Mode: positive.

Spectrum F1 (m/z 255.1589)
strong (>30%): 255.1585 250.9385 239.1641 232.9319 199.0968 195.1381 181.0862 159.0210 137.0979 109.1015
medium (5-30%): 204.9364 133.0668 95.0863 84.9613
Ion C14H23O4+, likely [M+H]+ of C14H22O4; structure open. tR 4.5 min.

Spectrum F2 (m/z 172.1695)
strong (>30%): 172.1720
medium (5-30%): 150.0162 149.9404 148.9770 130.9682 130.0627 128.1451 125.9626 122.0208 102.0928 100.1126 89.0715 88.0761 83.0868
Low-mass fragments fit 100.1126 C6H14N+, 88.0761 C4H10NO+. Formula: undetermined. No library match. tR 4.5 min.

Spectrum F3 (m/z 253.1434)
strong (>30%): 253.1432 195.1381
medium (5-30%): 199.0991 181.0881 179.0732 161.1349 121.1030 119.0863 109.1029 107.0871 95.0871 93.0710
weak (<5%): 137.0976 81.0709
Tentative composition C14H21O4+. tR 4.5 min.

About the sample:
Listed for the study as a whole: Homo sapiens, environmental samples
MS platform: Orbitrap (Q-Exactive)
Preparation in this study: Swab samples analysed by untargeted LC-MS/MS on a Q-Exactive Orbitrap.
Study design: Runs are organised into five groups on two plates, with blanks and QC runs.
Sample metadata: material: swab
Accession: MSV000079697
